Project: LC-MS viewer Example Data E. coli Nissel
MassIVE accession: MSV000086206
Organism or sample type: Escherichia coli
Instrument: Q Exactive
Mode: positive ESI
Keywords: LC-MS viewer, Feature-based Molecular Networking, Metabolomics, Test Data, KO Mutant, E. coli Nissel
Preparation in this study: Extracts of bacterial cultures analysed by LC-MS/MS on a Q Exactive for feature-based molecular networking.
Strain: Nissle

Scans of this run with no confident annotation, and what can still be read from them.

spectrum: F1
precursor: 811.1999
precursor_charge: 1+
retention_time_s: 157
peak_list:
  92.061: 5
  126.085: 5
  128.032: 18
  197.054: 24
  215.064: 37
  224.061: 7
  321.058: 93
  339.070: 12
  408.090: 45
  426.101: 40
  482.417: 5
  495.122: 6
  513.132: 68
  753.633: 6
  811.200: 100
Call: Likely formula C32H40N2O21 ([M+Na]+, ion C32H40N2NaO21+). Another ion of the same compound would help confirm this.
Annotated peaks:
  m/z 811.200 precursor
  m/z 495.122 C19H24N2NaO12+
  m/z 426.101 C16H21NNaO11+
  m/z 408.090 C16H19NNaO10+
  m/z 321.058 C13H14NaO8+
  m/z 215.064 C6H12N2NaO5+
  m/z 197.054 C6H10N2NaO4+
  m/z 128.032 C3H7NNaO3+

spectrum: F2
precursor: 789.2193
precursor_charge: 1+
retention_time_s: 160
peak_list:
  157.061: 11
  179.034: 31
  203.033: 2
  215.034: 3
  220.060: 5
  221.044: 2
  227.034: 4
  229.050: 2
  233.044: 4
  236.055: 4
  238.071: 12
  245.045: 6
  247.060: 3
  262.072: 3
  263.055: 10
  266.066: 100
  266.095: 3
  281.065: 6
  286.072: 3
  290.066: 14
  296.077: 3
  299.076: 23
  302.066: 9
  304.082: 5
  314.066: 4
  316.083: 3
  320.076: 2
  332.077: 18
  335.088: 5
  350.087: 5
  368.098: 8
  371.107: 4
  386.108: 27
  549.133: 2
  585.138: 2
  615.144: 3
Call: Best ion formula, uncertain: C32H41N2O21+.
Annotated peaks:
  m/z 386.108 C16H20NO10+
  m/z 368.098 C16H18NO9+
  m/z 350.087 C16H16NO8+
  m/z 335.088 C15H15N2O7+
  m/z 332.077 C16H14NO7+
  m/z 304.082 C15H14NO6+
  m/z 302.066 C15H12NO6+
  m/z 299.076 C13H15O8+
  m/z 290.066 C14H12NO6+
  m/z 281.065 C13H13O7+
  m/z 266.066 C12H12NO6+
  m/z 263.055 C13H11O6+
  m/z 245.045 C13H9O5+
  m/z 238.071 C11H12NO5+
  m/z 233.044 C12H9O5+
  m/z 227.034 C13H7O4+
  m/z 220.060 C11H10NO4+
  m/z 179.034 C9H7O4+
  m/z 157.061 C6H9N2O3+

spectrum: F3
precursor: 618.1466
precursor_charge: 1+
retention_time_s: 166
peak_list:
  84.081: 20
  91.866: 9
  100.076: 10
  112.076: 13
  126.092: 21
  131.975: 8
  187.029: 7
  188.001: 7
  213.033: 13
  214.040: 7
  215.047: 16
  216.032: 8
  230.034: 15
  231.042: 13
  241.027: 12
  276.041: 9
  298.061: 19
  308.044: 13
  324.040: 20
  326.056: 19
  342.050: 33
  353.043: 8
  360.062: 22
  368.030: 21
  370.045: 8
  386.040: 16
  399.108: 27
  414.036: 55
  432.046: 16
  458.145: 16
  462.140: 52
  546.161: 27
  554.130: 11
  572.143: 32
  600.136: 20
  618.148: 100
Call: Neutral losses: H2O to 600.136, CH2O2 + H2O to 554.130. By mass alone: 126.092 C7H12NO+, 112.076 C6H10NO+, 100.076 C5H10NO+, 84.081 C5H10N+. Often a marker: 84.081 (lysine or pipecolate immonium); isomers are possible. Candidate ion formulas, none certain: C20H34N3O15P2+ (score 0.25, explains 100%).

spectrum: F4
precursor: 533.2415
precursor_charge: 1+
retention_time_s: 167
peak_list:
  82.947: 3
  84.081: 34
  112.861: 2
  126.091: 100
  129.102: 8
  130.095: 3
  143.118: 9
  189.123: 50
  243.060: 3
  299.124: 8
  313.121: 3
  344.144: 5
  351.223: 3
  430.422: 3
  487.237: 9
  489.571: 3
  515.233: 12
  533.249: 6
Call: Neutral losses: H2O to 515.233. By mass alone: 143.118 C7H15N2O+, 129.102 C6H13N2O+, 126.091 C7H12NO+, 84.081 C5H10N+. Often a marker: 84.081 (lysine or pipecolate immonium); isomers are possible.

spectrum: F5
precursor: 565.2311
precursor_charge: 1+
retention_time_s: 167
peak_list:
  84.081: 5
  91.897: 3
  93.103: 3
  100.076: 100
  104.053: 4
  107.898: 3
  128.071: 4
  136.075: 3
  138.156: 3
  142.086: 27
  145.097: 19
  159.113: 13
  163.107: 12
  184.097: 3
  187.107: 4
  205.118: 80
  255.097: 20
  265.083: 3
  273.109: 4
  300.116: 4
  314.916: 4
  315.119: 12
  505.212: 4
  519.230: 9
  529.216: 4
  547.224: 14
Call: By mass alone: 163.107 C6H15N2O3+, 145.097 C6H13N2O2+, 142.086 C7H12NO2+, 100.076 C5H10NO+. Candidate ion formulas, none certain: C34H33N2O6+ (score 0.25, explains 87%).

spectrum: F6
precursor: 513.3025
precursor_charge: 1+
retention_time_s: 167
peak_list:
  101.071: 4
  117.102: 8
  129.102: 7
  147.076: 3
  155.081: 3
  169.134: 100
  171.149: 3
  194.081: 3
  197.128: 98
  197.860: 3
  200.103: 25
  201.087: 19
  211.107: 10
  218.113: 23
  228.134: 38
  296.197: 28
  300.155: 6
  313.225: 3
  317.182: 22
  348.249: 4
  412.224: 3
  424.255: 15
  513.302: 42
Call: Likely formula C23H40N6O7 ([M+H]+, ion C23H41N6O7+). Class: Polypeptides. This scan alone may not settle the call.
Annotated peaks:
  m/z 513.302 precursor
  m/z 424.255 C20H34N5O5+ loss of C3H7NO2
  m/z 348.249 C16H34N3O5+
  m/z 317.182 C13H25N4O5+
  m/z 300.155 C13H22N3O5+
  m/z 296.197 C15H26N3O3+
  m/z 228.134 C10H18N3O3+
  m/z 218.113 C8H16N3O4+
  m/z 211.107 C10H15N2O3+
  m/z 201.087 C8H13N2O4+
  m/z 200.103 C8H14N3O3+
  m/z 197.128 C10H17N2O2+
  m/z 169.134 C9H17N2O+
  m/z 129.102 C6H13N2O+
  m/z 117.102 C5H13N2O+
  m/z 101.071 C4H9N2O+

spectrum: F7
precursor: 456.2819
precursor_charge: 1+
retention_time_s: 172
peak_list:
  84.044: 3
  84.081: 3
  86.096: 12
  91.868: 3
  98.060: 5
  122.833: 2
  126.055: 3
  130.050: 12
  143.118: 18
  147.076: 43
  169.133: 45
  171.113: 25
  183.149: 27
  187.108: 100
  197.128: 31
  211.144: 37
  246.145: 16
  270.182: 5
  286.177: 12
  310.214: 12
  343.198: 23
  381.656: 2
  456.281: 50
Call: Likely formula C21H37N5O6 ([M+H]+, ion C21H38N5O6+). This scan alone may not settle the call.
Annotated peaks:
  m/z 456.281 precursor
  m/z 343.198 C15H27N4O5+
  m/z 310.214 C16H28N3O3+
  m/z 270.182 C13H24N3O3+
  m/z 246.145 C10H20N3O4+
  m/z 211.144 C11H19N2O2+
  m/z 197.128 C10H17N2O2+
  m/z 187.108 C8H15N2O3+
  m/z 183.149 C10H19N2O+
  m/z 171.113 C8H15N2O2+
  m/z 169.133 C9H17N2O+
  m/z 147.076 C5H11N2O3+
  m/z 143.118 C7H15N2O+
  m/z 130.050 C5H8NO3+
  m/z 98.060 C5H8NO+
  m/z 86.096 C5H12N+

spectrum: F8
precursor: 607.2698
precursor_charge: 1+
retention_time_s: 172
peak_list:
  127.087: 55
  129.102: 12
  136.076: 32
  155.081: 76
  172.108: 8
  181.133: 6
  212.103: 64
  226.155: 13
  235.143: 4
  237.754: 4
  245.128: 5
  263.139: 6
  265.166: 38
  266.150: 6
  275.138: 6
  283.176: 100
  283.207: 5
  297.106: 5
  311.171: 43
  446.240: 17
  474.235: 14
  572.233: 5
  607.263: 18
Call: By mass alone: 172.108 C7H14N3O2+, 136.076 C8H10NO+, 129.102 C6H13N2O+, 127.087 C6H11N2O+. Often a marker: 136.076 (tyrosine immonium); isomers are possible.

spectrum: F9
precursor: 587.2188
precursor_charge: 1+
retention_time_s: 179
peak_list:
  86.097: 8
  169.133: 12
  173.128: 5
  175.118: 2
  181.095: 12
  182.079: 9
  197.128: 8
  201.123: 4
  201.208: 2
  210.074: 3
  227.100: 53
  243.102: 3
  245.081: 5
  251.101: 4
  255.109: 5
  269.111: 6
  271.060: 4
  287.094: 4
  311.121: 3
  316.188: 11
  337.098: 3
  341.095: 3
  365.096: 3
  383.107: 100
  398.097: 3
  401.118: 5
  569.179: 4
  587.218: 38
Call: [M+Na]+ of C22H36N4O13, probably Aerobactin, CC(=O)N(O)CCCCC(NC(=O)CC(O)(CC(=O)NC(CCCCN(O)C(C)=O)C(=O)O)C(=O)O)C(=O)O.
Annotated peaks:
  m/z 587.218 precursor
  m/z 287.094 C17H11N4O+
  m/z 269.111 C10H18N2NaO5+
  m/z 227.100 C8H16N2NaO4+
  m/z 197.128 C10H17N2O2+
  m/z 182.079 C7H13NNaO3+
  m/z 181.095 C7H14N2NaO2+
  m/z 173.128 C8H17N2O2+
  m/z 169.133 C9H17N2O+
  m/z 86.097 C5H12N+
Structure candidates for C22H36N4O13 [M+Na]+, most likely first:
  0.73 Aerobactin, CC(=O)N(O)CCCCC(NC(=O)CC(O)(CC(=O)NC(CCCCN(O)C(C)=O)C(=O)O)C(=O)O)C(=O)O
  0.03 CC(=O)N(O)CCCCC(NC(=O)CC(O)(CC(=O)O)C(=O)NC(CCCCN(O)C(C)=O)C(=O)O)C(=O)O (in silico)
  0.24 not listed

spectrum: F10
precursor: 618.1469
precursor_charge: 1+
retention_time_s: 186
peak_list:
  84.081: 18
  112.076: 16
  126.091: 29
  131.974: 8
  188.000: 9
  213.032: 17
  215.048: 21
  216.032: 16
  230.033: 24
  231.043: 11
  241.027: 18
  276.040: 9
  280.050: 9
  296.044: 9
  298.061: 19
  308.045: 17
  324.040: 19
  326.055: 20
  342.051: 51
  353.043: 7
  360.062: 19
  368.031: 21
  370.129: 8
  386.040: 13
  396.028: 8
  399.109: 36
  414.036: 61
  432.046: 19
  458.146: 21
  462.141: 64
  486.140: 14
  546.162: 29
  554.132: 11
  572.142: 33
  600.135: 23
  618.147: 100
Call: Neutral losses: H2O to 600.135, CH2O2 to 572.142, CH2O2 + H2O to 554.132. By mass alone: 126.091 C7H12NO+, 112.076 C6H10NO+, 84.081 C5H10N+. Often a marker: 84.081 (lysine or pipecolate immonium); isomers are possible. Candidate ion formulas, none certain: C20H34N3O15P2+ (score 0.18, explains 100%).

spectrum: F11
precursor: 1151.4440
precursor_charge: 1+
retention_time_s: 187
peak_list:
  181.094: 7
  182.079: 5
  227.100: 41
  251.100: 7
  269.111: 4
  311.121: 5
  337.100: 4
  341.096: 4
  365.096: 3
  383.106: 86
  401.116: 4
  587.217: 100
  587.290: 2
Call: Ion formula C44H72N8NaO26+; adduct and structure open. Another ion of the same compound would help confirm this.

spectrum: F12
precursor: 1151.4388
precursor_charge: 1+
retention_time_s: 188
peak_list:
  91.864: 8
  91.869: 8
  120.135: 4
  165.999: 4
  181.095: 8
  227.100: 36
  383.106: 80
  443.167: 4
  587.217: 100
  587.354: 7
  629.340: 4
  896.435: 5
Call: Ion formula C44H72N8NaO26+; adduct and structure open. Another ion of the same compound would help confirm this.

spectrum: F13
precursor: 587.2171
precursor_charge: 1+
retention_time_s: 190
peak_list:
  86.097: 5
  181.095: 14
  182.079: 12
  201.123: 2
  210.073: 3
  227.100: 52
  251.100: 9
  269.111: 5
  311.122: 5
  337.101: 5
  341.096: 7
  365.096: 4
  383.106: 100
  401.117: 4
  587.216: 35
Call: [M+Na]+ of C22H36N4O13, probably Aerobactin, CC(=O)N(O)CCCCC(NC(=O)CC(O)(CC(=O)NC(CCCCN(O)C(C)=O)C(=O)O)C(=O)O)C(=O)O. Class: Carboxylic acids and derivatives.
Annotated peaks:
  m/z 587.216 precursor
  m/z 341.096 C12H18N2NaO8+
  m/z 311.122 C12H20N2NaO6+
  m/z 269.111 C10H18N2NaO5+
  m/z 251.100 C10H16N2NaO4+
  m/z 227.100 C8H16N2NaO4+
  m/z 182.079 C7H13NNaO3+
  m/z 181.095 C7H14N2NaO2+
  m/z 86.097 C5H12N+
Structure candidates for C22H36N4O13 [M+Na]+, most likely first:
  0.74 Aerobactin, CC(=O)N(O)CCCCC(NC(=O)CC(O)(CC(=O)NC(CCCCN(O)C(C)=O)C(=O)O)C(=O)O)C(=O)O
  0.03 CC(=O)N(O)CCCCC(NC(=O)CC(O)(CC(=O)O)C(=O)NC(CCCCN(O)C(C)=O)C(=O)O)C(=O)O (in silico)
  0.23 not listed

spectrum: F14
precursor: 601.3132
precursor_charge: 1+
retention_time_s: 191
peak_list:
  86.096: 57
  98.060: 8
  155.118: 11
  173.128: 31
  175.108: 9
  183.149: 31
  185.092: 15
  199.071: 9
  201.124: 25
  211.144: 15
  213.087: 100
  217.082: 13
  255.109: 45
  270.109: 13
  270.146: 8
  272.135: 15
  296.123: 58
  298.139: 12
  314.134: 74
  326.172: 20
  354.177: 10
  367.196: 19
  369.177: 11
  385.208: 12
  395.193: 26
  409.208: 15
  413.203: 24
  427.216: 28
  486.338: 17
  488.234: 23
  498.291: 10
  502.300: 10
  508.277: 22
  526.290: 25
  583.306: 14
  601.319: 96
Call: By mass alone: 86.096 C5H12N+. Often a marker: 86.096 (leucine or isoleucine immonium); isomers are possible.

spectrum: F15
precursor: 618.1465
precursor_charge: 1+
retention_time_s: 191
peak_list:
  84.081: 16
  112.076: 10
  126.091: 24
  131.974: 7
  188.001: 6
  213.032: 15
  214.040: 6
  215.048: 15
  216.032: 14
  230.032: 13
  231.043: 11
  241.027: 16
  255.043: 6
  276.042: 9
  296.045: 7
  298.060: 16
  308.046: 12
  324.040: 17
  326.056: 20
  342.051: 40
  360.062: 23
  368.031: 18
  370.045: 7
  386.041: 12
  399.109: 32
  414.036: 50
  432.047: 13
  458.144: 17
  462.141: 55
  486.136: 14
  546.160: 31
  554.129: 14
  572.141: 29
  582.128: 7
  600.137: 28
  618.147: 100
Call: Neutral losses: H2O to 600.137, CH2O2 to 572.141, CH2O2 + H2O to 554.129. Candidate ion formulas, none certain: C20H34N3O15P2+ (score 0.50, explains 100%). The first would be C20H33N3O15P2 as [M+H]+. Under C20H34N3O15P2+: fragments: 600.137 C20H32N3O14P2+, 572.141 C19H32N3O13P2+, 462.141 C14H30N3O10P2+, 432.047 C12H20NO12P2+, 414.036 C12H18NO11P2+, 386.041 C11H18NO10P2+, 370.045 C11H18NO9P2+, 368.031 C11H16NO9P2+, 241.027 C10H10O5P+, 230.032 C7H9N3O4P+, 213.032 C9H10O4P+, 126.091 C7H12NO+, 112.076 C6H10NO+, 84.081 C5H10N+.

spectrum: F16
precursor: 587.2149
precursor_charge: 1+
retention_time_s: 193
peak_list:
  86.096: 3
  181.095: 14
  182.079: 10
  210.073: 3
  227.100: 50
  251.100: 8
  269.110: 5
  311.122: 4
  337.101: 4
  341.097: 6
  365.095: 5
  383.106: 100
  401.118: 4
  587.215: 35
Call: [M+Na]+ of C22H36N4O13, probably Aerobactin, CC(=O)N(O)CCCCC(NC(=O)CC(O)(CC(=O)NC(CCCCN(O)C(C)=O)C(=O)O)C(=O)O)C(=O)O.
Annotated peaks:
  m/z 587.215 precursor
  m/z 337.101 C13H18N2NaO7+
  m/z 251.100 C10H16N2NaO4+
  m/z 227.100 C8H16N2NaO4+
  m/z 182.079 C7H13NNaO3+
  m/z 181.095 C7H14N2NaO2+
Structure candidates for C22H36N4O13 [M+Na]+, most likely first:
  0.74 Aerobactin, CC(=O)N(O)CCCCC(NC(=O)CC(O)(CC(=O)NC(CCCCN(O)C(C)=O)C(=O)O)C(=O)O)C(=O)O
  0.03 CC(=O)N(O)CCCCC(NC(=O)CC(O)(CC(=O)O)C(=O)NC(CCCCN(O)C(C)=O)C(=O)O)C(=O)O (in silico)
  0.23 not listed
